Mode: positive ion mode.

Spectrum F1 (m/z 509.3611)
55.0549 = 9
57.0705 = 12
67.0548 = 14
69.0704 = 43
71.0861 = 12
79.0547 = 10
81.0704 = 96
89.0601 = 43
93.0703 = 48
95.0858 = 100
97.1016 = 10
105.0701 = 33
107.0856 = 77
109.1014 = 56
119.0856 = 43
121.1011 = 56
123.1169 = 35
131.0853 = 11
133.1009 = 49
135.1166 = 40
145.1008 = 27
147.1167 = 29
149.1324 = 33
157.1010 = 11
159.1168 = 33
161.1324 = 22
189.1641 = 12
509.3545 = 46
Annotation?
Low-mass fragments fit 157.1010 C12H13+, 149.1324 C11H17+, 131.0853 C10H11+, 119.0856 C9H11+, 109.1014 C8H13+, 107.0856 C8H11+, 105.0701 C8H9+, 97.1016 C7H13+, 95.0858 C7H11+, 93.0703 C7H9+, 89.0601 C4H9O2+, 81.0704 C6H9+, 79.0547 C6H7+, 71.0861 C5H11+, 69.0704 C5H9+. Possible markers: 89.0601 (polyethylene glycol unit). Formula: undetermined. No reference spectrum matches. RT = 7.6 min

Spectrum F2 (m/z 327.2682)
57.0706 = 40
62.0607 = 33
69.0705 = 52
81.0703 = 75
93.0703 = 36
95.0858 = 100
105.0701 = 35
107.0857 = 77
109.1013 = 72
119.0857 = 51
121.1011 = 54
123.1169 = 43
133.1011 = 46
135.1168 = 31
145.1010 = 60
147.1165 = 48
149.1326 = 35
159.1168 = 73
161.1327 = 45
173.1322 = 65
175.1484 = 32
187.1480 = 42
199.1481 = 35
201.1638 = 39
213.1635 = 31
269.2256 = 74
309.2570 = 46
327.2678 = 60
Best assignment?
Low-mass fragments fit 173.1322 C13H17+, 149.1326 C11H17+, 119.0857 C9H11+, 109.1013 C8H13+, 107.0857 C8H11+, 105.0701 C8H9+, 95.0858 C7H11+, 93.0703 C7H9+, 81.0703 C6H9+. Formula: undetermined. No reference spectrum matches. RT = 7.6 min

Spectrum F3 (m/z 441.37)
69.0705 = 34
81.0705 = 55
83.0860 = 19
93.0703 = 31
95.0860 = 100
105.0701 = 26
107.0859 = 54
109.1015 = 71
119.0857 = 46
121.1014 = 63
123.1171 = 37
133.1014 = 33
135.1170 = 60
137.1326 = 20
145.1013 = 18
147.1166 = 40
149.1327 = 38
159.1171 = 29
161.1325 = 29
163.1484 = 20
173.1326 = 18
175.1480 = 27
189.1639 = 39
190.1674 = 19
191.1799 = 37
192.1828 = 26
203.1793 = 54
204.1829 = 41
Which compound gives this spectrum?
Low-mass fragments fit 173.1326 C13H17+, 163.1484 C12H19+, 149.1327 C11H17+, 137.1326 C10H17+, 119.0857 C9H11+, 109.1015 C8H13+, 107.0859 C8H11+, 105.0701 C8H9+, 95.0860 C7H11+, 93.0703 C7H9+, 83.0860 C6H11+. Formula: undetermined. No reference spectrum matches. RT = 7.6 min

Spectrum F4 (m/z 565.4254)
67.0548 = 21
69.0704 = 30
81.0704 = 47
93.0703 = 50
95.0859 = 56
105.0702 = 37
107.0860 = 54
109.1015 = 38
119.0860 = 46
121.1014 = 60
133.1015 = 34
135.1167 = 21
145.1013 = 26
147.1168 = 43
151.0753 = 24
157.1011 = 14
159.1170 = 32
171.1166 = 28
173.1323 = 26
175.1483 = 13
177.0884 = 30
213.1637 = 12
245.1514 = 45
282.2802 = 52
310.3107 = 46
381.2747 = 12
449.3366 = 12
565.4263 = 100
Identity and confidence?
Low-mass fragments fit 173.1323 C13H17+, 171.1166 C13H15+, 157.1011 C12H13+, 119.0860 C9H11+, 109.1015 C8H13+, 107.0860 C8H11+, 105.0702 C8H9+, 95.0859 C7H11+, 93.0703 C7H9+, 81.0704 C6H9+, 69.0704 C5H9+. Formula: undetermined. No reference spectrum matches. RT = 7.6 min

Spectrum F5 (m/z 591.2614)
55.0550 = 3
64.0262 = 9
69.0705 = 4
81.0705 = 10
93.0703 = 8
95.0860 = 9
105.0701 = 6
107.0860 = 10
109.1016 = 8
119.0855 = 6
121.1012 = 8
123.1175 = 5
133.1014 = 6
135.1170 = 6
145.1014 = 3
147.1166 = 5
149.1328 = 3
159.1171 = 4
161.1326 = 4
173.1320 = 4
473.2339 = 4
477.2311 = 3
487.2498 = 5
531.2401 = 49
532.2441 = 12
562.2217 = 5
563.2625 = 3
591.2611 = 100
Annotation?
Low-mass fragments fit 149.1328 C11H17+, 119.0855 C9H11+, 109.1016 C8H13+, 107.0860 C8H11+, 105.0701 C8H9+, 95.0860 C7H11+, 93.0703 C7H9+. Formula: undetermined. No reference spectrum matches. RT = 7.7 min

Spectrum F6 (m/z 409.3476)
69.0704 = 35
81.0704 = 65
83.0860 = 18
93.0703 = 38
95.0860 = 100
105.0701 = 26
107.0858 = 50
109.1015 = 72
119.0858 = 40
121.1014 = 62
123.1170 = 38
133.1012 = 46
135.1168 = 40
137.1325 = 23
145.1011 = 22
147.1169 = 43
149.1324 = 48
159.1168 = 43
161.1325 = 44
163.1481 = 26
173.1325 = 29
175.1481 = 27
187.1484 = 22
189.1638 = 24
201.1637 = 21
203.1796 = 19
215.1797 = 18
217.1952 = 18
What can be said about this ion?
Low-mass fragments fit 173.1325 C13H17+, 163.1481 C12H19+, 149.1324 C11H17+, 137.1325 C10H17+, 119.0858 C9H11+, 109.1015 C8H13+, 107.0858 C8H11+, 105.0701 C8H9+, 95.0860 C7H11+, 93.0703 C7H9+, 83.0860 C6H11+, 69.0704 C5H9+. Formula: undetermined. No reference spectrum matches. RT = 7.7 min

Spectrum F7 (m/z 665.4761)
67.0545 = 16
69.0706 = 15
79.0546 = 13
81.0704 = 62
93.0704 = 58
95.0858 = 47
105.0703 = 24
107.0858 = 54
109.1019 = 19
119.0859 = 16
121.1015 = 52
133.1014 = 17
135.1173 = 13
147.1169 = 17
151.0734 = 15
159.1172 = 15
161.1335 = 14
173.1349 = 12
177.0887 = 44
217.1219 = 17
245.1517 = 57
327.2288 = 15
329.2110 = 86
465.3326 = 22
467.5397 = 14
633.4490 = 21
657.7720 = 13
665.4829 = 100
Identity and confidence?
Low-mass fragments fit 119.0859 C9H11+, 107.0858 C8H11+, 105.0703 C8H9+, 95.0858 C7H11+, 93.0704 C7H9+, 79.0546 C6H7+, 67.0545 C5H7+. Formula: undetermined. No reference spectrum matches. RT = 7.7 min

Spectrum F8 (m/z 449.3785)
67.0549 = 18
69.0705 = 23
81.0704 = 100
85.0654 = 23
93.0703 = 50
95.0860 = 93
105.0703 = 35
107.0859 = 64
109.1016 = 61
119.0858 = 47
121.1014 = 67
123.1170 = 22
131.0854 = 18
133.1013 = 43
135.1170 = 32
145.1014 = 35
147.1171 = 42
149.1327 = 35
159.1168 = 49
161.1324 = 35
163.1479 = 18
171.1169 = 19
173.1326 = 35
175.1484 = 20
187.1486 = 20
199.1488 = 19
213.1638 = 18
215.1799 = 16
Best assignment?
Low-mass fragments fit 173.1326 C13H17+, 171.1169 C13H15+, 163.1479 C12H19+, 149.1327 C11H17+, 131.0854 C10H11+, 119.0858 C9H11+, 109.1016 C8H13+, 107.0859 C8H11+, 105.0703 C8H9+, 95.0860 C7H11+, 93.0703 C7H9+. Formula: undetermined. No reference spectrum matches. RT = 7.7 min

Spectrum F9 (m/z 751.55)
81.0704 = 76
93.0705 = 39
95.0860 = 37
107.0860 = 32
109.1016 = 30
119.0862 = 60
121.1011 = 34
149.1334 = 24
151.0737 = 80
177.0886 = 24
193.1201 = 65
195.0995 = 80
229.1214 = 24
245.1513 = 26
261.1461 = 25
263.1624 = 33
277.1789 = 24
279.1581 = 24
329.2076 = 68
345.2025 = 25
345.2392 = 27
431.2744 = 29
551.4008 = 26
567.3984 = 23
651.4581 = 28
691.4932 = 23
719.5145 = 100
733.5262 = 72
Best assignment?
Low-mass fragments fit 109.1016 C8H13+, 107.0860 C8H11+, 95.0860 C7H11+, 81.0704 C6H9+. Formula: undetermined. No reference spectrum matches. RT = 7.7 min

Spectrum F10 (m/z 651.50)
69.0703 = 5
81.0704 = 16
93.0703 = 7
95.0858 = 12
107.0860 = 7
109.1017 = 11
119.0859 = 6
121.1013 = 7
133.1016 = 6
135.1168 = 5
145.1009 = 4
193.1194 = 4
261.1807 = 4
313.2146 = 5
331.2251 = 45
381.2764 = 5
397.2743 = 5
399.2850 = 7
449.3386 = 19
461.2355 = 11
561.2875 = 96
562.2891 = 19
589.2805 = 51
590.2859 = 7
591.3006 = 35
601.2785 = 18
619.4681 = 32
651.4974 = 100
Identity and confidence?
Low-mass fragments fit 119.0859 C9H11+, 109.1017 C8H13+, 107.0860 C8H11+, 95.0858 C7H11+, 93.0703 C7H9+, 81.0704 C6H9+, 69.0703 C5H9+. Formula: undetermined. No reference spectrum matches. RT = 7.7 min

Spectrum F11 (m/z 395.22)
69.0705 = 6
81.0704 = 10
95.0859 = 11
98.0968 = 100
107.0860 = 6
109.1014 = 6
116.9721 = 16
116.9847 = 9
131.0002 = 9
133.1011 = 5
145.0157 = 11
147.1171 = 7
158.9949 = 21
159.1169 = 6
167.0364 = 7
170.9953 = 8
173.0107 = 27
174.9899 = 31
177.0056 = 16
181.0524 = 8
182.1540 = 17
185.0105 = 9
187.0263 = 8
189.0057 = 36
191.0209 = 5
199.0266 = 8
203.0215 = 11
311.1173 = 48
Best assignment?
Low-mass fragments fit 109.1014 C8H13+, 107.0860 C8H11+, 98.0968 C6H12N+, 95.0859 C7H11+, 81.0704 C6H9+. Formula: undetermined. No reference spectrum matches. RT = 7.7 min

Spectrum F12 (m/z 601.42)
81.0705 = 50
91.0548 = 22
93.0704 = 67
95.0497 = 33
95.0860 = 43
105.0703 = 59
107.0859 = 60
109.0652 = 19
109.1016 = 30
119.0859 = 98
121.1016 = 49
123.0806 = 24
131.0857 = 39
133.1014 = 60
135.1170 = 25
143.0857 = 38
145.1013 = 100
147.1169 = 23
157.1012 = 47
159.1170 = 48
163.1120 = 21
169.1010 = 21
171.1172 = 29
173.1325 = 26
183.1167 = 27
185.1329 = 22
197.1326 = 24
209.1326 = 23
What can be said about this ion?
Low-mass fragments fit 173.1325 C13H17+, 171.1172 C13H15+, 169.1010 C13H13+, 163.1120 C11H15O+, 157.1012 C12H13+, 143.0857 C11H11+, 131.0857 C10H11+, 123.0806 C8H11O+, 119.0859 C9H11+, 109.1016 C8H13+, 109.0652 C7H9O+, 107.0859 C8H11+, 105.0703 C8H9+, 95.0860 C7H11+, 95.0497 C6H7O+, 93.0704 C7H9+. Formula: undetermined. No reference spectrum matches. RT = 7.8 min

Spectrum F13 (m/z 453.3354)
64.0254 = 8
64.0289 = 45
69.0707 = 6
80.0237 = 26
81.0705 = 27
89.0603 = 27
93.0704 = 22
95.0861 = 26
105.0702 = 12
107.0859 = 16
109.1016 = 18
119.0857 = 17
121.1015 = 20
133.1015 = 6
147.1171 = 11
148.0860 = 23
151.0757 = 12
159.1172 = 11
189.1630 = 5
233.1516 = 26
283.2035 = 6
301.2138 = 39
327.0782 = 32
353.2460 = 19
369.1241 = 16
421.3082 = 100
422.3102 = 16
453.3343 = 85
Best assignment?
Low-mass fragments fit 151.0757 C9H11O2+, 119.0857 C9H11+, 109.1016 C8H13+, 107.0859 C8H11+, 105.0702 C8H9+, 95.0861 C7H11+, 93.0704 C7H9+. Formula: undetermined. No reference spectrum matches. RT = 7.8 min

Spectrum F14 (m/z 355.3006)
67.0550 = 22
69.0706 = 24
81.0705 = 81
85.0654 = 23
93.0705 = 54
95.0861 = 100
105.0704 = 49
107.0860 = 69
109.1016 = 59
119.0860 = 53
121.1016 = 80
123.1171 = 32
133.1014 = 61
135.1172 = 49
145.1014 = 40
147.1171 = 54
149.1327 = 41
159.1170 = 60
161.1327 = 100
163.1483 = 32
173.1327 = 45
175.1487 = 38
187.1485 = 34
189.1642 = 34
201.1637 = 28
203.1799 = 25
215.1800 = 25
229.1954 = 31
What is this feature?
Low-mass fragments fit 173.1327 C13H17+, 163.1483 C12H19+, 149.1327 C11H17+, 119.0860 C9H11+, 109.1016 C8H13+, 107.0860 C8H11+, 105.0704 C8H9+, 95.0861 C7H11+. Formula: undetermined. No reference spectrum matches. RT = 7.8 min

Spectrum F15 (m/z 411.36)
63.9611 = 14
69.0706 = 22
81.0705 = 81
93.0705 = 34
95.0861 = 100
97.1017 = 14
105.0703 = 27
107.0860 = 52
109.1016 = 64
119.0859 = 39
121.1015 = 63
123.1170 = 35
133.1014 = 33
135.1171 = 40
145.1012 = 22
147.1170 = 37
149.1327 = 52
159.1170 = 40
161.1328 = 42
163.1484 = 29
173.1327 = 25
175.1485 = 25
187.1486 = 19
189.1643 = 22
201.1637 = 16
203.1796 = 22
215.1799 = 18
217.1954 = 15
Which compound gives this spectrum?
Low-mass fragments fit 173.1327 C13H17+, 163.1484 C12H19+, 149.1327 C11H17+, 119.0859 C9H11+, 109.1016 C8H13+, 107.0860 C8H11+, 105.0703 C8H9+, 97.1017 C7H13+, 95.0861 C7H11+. Formula: undetermined. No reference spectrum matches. RT = 7.8 min

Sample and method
Organism or sample type: Euphorbiaceae
Instrument: Q-Exactive Plus
Preparation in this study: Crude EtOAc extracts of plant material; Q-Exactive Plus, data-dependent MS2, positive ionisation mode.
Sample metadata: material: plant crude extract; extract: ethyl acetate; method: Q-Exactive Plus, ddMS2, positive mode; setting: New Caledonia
Dataset: New Caledonian Euphorbiaceae part1
Tags: euphorbiaceae, new-caledonia
